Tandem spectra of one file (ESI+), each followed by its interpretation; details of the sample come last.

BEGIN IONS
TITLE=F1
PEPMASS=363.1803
85.1157 21
96.8620 46
137.0600 100 C8H9O2+
137.0846 21
163.0761 55 C10H11O2+
363.1815 37 precursor
END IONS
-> [M+H]+ of C20H26O6; probably Secoisolariciresinol, COc1cc(CC(CO)C(CO)Cc2ccc(O)c(OC)c2)ccc1O or a near isomer. Confidence 0.79.
Structure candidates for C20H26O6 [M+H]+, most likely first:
- Secoisolariciresinol, COc1cc(CC(CO)C(CO)Cc2ccc(O)c(OC)c2)ccc1O, p=41%
- COc1cc(CC(CO)C(CO)Cc2ccc(O)c(CO)c2)ccc1O, p=22%
- Tetrahydrodehydrodiconiferyl alcohol, COc1cc(CC(CO)c2cc(CCCO)cc(OC)c2O)ccc1O, p=14%
- none of these, p=23%

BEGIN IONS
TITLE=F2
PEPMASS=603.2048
67.0203 3
67.0232 5
96.8630 15
97.1121 3
137.0602 7 C8H9O2+
163.0393 4 C9H7O3+
185.0424 8 C6H10NaO5+
204.0757 4 C10H13NaO3+•
243.0856 10 C9H16NaO6+
268.0795 3
448.1142 3
471.7047 3
603.2078 100 precursor
END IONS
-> Likely formula C28H36O13 ([M+Na]+, ion C28H36NaO13+). Confidence 0.96.

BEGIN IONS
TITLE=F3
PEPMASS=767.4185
175.1481 4 C13H19+
373.2221 100
374.2254 21
375.2276 3
395.2040 35
418.2799 40
767.4185 10 precursor
END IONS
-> Likely formula C19H32O7 ([2M+Na]+, ion C38H64NaO14+). Class: Fatty Acyls. This ion alone may not settle the call. Confidence 0.87.

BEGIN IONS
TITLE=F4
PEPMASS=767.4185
395.2048 100 C19H32NaO7+
END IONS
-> Likely formula C19H32O7 ([2M+Na]+, ion C38H64NaO14+). Class: Fatty Acyls. This ion alone may not settle the call. Confidence 0.85.

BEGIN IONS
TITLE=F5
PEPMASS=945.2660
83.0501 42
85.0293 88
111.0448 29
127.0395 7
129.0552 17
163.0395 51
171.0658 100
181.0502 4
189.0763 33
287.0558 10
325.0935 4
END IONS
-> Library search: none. Formula: undetermined. Fragments with one fitting formula: 129.0552 C6H9O3+, 127.0395 C6H7O3+, 111.0448 C6H7O2+, 85.0293 C4H5O2+, 83.0501 C5H7O+.

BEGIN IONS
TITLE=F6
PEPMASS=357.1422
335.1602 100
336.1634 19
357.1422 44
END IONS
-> Composition C17H22N2NaO5+; not identified further. This ion alone may not settle the call. Some main peaks are unassigned, so the spectrum may be mixed.

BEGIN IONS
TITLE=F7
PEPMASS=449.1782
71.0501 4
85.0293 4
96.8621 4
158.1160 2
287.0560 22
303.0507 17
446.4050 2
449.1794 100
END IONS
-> Composition C18H34KO10+; not identified further. This ion alone may not settle the call.

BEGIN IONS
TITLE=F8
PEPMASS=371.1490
140.0682 13
141.9588 12
158.9615 10
163.0390 7 C9H7O3+
171.1493 8
182.9853 14
184.9856 7
194.1178 6
211.1694 32
287.0551 100 C15H11O6+ (C6H12 lost)
288.0584 17
314.1751 10
317.0656 6
371.1491 48 precursor
END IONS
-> Ion formula probably C21H23O6+. Confidence 0.53.

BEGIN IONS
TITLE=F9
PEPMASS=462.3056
81.0707 41 C6H9+
93.0707 27 C7H9+
95.0862 39 C7H11+
96.8588 18
96.8640 20
105.0704 26 C8H9+
109.1017 17 C8H13+
119.0862 27 C9H11+
135.1172 25 C10H15+
145.1015 32 C11H13+
159.1170 18 C12H15+
161.1321 59
201.1638 100 C15H21+
219.1749 64 C15H23O+
END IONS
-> Likely formula C23H40O8 ([M+NH4]+, ion C23H44NO8+). Class: Prenol lipids. Confidence 0.90.

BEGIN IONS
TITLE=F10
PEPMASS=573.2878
84.1097 1
96.8638 1
110.9624 1
272.2418 1
304.0054 1
318.1287 1
335.0957 17 C11H20NaO10+
468.3325 1
573.2922 100 precursor
END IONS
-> Likely formula C26H46O12 ([M+Na]+, ion C26H46NaO12+). Confidence 0.88.

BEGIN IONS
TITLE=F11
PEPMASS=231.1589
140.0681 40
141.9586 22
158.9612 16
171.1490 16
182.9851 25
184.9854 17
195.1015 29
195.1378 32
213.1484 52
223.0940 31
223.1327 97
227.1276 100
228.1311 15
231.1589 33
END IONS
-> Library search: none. Formula: undetermined. Mass differences fit H2O to 213.1484, 2 H2O to 195.1378.

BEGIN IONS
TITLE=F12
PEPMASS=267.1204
140.0681 11
141.9587 10
149.0598 26 C9H9O2+
163.0389 9
169.0859 12 C9H13O3+ (C3H7NaO2 lost)
177.0546 11
182.9852 12
195.1016 31 C11H15O3+ (CH5NaO2 lost)
211.0965 12 C11H15O4+ (CH5NaO lost)
227.1277 100 C12H19O4+ (HNaO lost)
228.1313 13
233.0784 19
256.1542 10
267.1203 15 precursor
END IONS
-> Composition C12H20NaO5+; not identified further. This scan alone may not settle the call. Confidence 0.91.

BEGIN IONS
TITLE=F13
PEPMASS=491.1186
140.0682 9
171.0651 47 C8H11O4+
182.9852 9
189.0757 60 C8H13O5+
195.1015 8 C11H15O3+
227.1277 21
287.0549 13
290.1961 11
303.0497 7
433.1131 18 C21H21O10+ (C2H2O2 lost)
459.2224 10
463.0871 12 C21H19O12+ (C2H4 lost)
476.2494 11
491.1185 100 precursor
END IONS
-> Likely formula C23H22O12 ([M+H]+, ion C23H23O12+). Class: Flavonoids. Confidence 0.77.
Structure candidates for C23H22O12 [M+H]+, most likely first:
- CC(=O)Oc1cc(O)c2c(=O)c(OC3OC(CO)C(O)C(O)C3O)c(-c3ccc(O)cc3)oc2c1, p=8%
- CC(=O)Oc1oc2cc(OC3OC(CO)C(O)C(O)C3O)cc(O)c2c(=O)c1-c1ccc(O)cc1, p=7%
- Quercetin 3-O-acetyl-rhamnoside, CC(=O)OC1C(Oc2c(-c3ccc(O)c(O)c3)oc3cc(O)cc(O)c3c2=O)OC(C)C(O)C1O, p=6%
- CC(=O)OC1C(O)C(C)OC(Oc2c(-c3ccc(O)c(O)c3)oc3cc(O)cc(O)c3c2=O)C1O, p=6%
- none of these, p=73%

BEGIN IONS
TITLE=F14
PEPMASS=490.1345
96.8611 7
119.0501 11 C8H7O+
147.0445 92 C9H7O2+
163.0398 17 C9H7O3+
177.0551 100 C10H9O3+
309.0615 5 C14H13O8+
END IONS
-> Ion formula probably C23H24NO11+. Confidence 0.81.

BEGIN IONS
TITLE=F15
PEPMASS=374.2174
81.8754 6
85.0291 9 C4H5O2+
96.8617 45
121.0654 100 C8H9O+
135.0811 15 C9H11O+
162.8298 5
177.1277 87 C12H17O+
195.1387 9 C12H19O2+
END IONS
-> [M+NH4]+ of C18H28O7; a weak lead is COc1ccc(CCCCCOC2OC(CO)C(O)C(O)C2O)cc1 or something close to it. Class: Fatty Acyls. Confidence 0.58.
Structure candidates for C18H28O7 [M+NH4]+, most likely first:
- COc1ccc(CCCCCOC2OC(CO)C(O)C(O)C2O)cc1, p=58%
- none of these, p=42%

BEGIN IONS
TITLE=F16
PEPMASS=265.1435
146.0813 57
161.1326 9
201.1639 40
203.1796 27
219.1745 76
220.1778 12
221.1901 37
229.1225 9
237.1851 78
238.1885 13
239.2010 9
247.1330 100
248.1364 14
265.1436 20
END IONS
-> Likely formula C15H20O4 ([M+H]+, ion C15H21O4+). Some main peaks are unassigned, so the spectrum may be mixed.

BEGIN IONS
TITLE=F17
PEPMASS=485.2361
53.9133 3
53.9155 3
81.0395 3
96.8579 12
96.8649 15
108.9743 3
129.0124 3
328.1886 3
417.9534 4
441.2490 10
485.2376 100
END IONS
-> Composition C22H38NaO10+; not identified further. This ion alone may not settle the call.

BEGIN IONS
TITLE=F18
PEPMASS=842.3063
69.0347 23 C4H5O+
85.0293 92 C4H5O2+
86.0025 20
87.0088 32 C3H3O3+
96.8631 32
97.0292 58 C5H5O2+
105.0190 50 C3H5O4+
109.0293 50 C6H5O2+
127.0397 100 C6H7O3+
145.0501 51 C6H9O4+
159.0292 52 C6H7O5+
189.0904 21
231.0513 24 C9H11O7+
430.1715 85 C19H28NO10+
END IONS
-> Likely formula C19H24O10 ([2M+NH4]+, ion C38H52NO20+). This ion alone may not settle the call. Confidence 0.83.

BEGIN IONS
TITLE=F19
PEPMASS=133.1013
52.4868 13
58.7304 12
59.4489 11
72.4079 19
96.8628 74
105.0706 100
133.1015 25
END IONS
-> Composition C10H13+; not identified further. Possibly formed in the source. Some main peaks are unassigned, so the spectrum may be mixed.

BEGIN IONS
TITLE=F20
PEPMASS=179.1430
161.1324 34 C12H17+ (H2O lost)
162.1358 4
179.1430 100 precursor
END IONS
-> Composition C12H19O+; not identified further. Possibly formed in the source. Confidence 0.91.

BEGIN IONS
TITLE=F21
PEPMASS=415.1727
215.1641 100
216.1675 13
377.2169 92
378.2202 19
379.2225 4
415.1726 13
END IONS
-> Composition C18H32KO8+; not identified further. This ion alone may not settle the call. Some main peaks are unassigned, so the spectrum may be mixed.

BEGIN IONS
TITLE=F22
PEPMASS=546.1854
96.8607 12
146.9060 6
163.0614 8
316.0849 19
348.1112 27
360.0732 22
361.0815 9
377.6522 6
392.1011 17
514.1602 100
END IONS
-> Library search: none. Formula candidates: C27H29N3NaO8+ (score 0.10, explains 80%); C22H33N3O11P+ (score 0.10, explains 80%). Mass differences fit CH4O to 514.1602.

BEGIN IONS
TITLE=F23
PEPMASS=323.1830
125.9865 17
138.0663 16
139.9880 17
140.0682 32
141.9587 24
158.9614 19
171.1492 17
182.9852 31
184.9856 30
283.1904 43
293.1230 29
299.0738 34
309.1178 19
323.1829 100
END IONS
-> Ion formula probably C16H28NaO5+. This scan alone may not settle the call. Some main peaks are unassigned, so the spectrum may be mixed.

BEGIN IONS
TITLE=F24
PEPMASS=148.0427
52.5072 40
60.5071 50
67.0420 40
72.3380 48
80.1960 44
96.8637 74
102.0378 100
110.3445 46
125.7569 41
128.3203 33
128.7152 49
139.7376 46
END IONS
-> Likely formula C5H9NO2S ([M+H]+, ion C5H10NO2S+). Some main peaks are unassigned, so the spectrum may be mixed.

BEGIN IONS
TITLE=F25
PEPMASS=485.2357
53.9157 5
64.0735 5
78.0127 5
96.8610 15
251.2332 5
347.0960 38 C12H20NaO10+
349.1133 22
485.2368 100 precursor
END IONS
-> Ion formula probably C22H38NaO10+. Confidence 0.61.
Structure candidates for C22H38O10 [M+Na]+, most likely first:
- Linalool-3-Rutinoside, C=CC(C)(CCC=C(C)C)OC1OC(COC2OC(C)C(O)C(O)C2O)C(O)C(O)C1O, p=43%
- C=CC(C)(CCC=C(C)C)OC1OC(CO)C(O)C(O)C1OC1OC(C)C(O)C(O)C1O, p=3%
- none of these, p=54%

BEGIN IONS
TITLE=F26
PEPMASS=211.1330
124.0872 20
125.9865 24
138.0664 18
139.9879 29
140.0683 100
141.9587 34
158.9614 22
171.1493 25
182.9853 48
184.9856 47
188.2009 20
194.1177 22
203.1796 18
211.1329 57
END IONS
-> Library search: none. Formula: undetermined. Fragments with one fitting formula: 138.0664 C6H8N3O+.

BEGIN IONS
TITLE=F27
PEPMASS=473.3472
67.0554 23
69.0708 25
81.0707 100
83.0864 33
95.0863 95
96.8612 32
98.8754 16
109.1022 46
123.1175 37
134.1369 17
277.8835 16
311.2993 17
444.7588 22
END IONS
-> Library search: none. Formula candidates: C26H49O7+ (score 0.66, explains 58%). If right, neutral C26H48O7, [M+H]+. Under C26H49O7+: peaks explained: 123.1175 C9H15+, 109.1022 C8H13+, 95.0863 C7H11+, 83.0864 C6H11+, 81.0707 C6H9+, 69.0708 C5H9+, 67.0554 C5H7+.

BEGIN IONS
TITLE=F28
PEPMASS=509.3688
67.0554 26 C5H7+
69.0711 32 C5H9+
81.0709 85 C6H9+
83.0868 27 C6H11+
95.0864 83 C7H11+
97.1022 45 C7H13+
109.1020 53 C8H13+
111.1180 24 C8H15+
123.1175 30 C9H15+
137.1336 21 C10H17+
293.2853 100
299.2951 62 C19H39O2+
311.2968 35 C20H39O2+
329.3054 70 C20H41O3+
END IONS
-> Ion formula probably C26H53O9+. Confidence 0.58.

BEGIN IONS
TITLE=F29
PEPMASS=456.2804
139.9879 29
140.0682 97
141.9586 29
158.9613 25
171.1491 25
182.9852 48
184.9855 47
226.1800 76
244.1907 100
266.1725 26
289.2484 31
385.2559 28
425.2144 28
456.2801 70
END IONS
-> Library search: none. Formula: undetermined.
